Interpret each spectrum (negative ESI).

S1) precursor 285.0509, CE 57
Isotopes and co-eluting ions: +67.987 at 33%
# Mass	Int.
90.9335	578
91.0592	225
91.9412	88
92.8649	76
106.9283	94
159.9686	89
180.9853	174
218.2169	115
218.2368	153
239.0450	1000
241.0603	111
Losses from the precursor: CO2 to 241.0603, CH2O2 to 239.0450. No formula scored well. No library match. Observed at 486 s.

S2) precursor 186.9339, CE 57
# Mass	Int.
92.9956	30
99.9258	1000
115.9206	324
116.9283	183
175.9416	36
Likely inorganic or metal-containing ion. Observed at 488 s.

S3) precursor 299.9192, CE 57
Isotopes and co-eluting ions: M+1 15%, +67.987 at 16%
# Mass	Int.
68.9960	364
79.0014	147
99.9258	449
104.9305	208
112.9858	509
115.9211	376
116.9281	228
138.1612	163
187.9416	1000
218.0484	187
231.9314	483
Likely inorganic or metal-containing ion. Observed at 489 s.

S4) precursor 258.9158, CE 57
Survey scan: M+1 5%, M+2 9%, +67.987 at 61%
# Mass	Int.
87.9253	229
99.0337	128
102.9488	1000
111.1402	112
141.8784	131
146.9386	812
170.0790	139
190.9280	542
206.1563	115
Likely inorganic or metal-containing ion. Observed at 505 s.

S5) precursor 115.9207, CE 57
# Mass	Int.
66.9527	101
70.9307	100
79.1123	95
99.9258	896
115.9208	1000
Likely inorganic or metal-containing ion. Observed at 506 s.

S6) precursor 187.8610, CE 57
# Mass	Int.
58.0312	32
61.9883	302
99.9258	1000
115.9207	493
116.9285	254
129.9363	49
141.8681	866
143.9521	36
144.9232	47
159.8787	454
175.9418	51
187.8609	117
Likely inorganic or metal-containing ion. The spectrum may be mixed. Observed at 508 s.

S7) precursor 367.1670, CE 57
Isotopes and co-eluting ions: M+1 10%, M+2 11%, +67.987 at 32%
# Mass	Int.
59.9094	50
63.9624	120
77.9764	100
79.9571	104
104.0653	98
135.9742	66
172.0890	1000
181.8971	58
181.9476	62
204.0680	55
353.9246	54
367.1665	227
Tentative formulas, best first: C21H23N2O4- (27% of fragment height). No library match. Observed at 513 s.

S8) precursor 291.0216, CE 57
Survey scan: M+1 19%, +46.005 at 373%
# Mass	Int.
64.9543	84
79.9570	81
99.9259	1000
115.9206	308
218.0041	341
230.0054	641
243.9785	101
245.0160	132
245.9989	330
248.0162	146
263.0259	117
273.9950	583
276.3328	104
Losses from the precursor: NH3 to 273.9950, CO to 263.0259, HNCO to 248.0162, CH2O2 to 245.0160. No formula scored well. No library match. Observed at 517 s.

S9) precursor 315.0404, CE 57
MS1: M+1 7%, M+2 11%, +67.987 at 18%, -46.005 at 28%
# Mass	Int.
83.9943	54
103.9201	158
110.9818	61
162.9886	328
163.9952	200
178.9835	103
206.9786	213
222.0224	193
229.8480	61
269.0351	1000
Losses from the precursor: CH2O2 to 269.0351. Tentative formulas, best first: C9H17O8P2- (64% of fragment height). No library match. Observed at 520 s.

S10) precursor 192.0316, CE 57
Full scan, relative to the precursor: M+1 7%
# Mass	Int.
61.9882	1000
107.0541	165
Likely inorganic or metal-containing ion. Observed at 520 s.

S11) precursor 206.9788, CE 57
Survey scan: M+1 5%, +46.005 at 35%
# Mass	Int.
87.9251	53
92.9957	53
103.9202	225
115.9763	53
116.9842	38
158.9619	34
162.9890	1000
Losses from the precursor: CO2 to 162.9890. Tentative formulas, best first: C6H7O4S2- (56% of fragment height). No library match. Observed at 520 s.

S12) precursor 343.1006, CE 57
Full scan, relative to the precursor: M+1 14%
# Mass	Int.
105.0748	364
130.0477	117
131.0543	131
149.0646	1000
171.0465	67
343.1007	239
Tentative formulas, best first: C19H19O4S- (53% of fragment height). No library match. Observed at 526 s.

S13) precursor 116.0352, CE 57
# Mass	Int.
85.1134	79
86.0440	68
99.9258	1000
Composition C4H6NO3-; not identified further. Some main peaks are unassigned, so the spectrum may be mixed. The spectrum may be mixed. Observed at 528 s.

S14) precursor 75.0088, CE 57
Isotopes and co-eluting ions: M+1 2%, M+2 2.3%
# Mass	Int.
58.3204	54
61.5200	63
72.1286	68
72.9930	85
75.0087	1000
Composition C2H3O3-; not identified further. May be an in-source fragment. Observed at 545 s.

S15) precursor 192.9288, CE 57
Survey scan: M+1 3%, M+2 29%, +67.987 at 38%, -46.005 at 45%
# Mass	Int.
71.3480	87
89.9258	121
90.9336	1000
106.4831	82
Likely inorganic or metal-containing ion. Observed at 552 s.

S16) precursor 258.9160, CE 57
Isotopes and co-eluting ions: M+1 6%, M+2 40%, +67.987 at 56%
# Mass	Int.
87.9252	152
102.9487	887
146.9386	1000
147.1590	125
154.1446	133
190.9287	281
Likely inorganic or metal-containing ion. Observed at 553 s.

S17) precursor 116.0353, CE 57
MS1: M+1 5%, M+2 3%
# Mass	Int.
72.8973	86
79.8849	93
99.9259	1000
Composition C4H6NO3-; not identified further. Some main peaks are unassigned, so the spectrum may be mixed. Observed at 563 s.

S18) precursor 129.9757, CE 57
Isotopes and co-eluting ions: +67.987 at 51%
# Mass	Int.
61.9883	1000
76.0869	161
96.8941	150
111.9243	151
Likely inorganic or metal-containing ion. This scan alone may not settle the call. Observed at 566 s.

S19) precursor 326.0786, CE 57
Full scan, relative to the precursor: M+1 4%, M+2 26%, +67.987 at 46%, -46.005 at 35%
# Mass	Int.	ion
104.9255	145
189.0467	156
205.9912	124
219.0568	215
221.9782	164
236.0821	179	C14H10N3O- (loss of C2H2O4)
252.0797	139
256.0625	160	C14H10NO4- (loss of C2H2N2O)
263.0465	308
279.8627	139
280.0735	1000	C15H10N3O3- (loss of CH2O2)
322.8065	133
Tentative composition C16H12N3O5-. Observed at 568 s.

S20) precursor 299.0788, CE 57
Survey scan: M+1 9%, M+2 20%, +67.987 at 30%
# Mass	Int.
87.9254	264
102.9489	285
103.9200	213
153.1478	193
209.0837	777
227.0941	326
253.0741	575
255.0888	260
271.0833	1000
Losses from the precursor: CO to 271.0833, CO2 to 255.0888, CH2O2 to 253.0741. Tentative formulas, best first: C14H11N4O4- (52% of fragment height). Assuming C14H11N4O4-: fragments: 271.0833 C13H11N4O3-, 255.0888 C13H11N4O2-, 253.0741 C13H9N4O2-, 227.0941 C12H11N4O-, 209.0837 C12H9N4-. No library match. Observed at 573 s.

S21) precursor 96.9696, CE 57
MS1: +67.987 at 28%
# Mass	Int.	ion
78.9591	1000	CClO2- (loss of H2O)
96.9694	120	CH2ClO3- precursor
Tentative composition CH2ClO3-. Observed at 577 s.
Ranked candidates for CH3ClO3 [M-H]-: chloromethanetriol, OC(O)(O)Cl: 0.26 | something else: 0.74

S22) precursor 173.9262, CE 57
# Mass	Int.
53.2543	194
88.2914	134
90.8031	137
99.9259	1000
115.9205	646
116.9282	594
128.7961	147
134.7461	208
Likely metal adduct ion. Observed at 584 s.

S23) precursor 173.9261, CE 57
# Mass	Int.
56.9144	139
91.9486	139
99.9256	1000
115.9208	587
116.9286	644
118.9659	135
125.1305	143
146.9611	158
Likely inorganic or metal-containing ion. Observed at 593 s.

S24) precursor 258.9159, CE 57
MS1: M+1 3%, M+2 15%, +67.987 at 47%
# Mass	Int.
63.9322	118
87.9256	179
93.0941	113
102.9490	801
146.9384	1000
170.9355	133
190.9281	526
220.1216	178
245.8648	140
Likely inorganic or metal-containing ion. Observed at 596 s.

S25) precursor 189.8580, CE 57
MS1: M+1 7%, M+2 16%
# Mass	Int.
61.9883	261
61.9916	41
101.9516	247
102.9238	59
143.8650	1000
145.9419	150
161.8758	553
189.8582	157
Likely inorganic or metal-containing ion. Observed at 598 s.

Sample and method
Acquired on: Thermo Q Exactive HF hybrid Orbitrap
Run type: blank
Data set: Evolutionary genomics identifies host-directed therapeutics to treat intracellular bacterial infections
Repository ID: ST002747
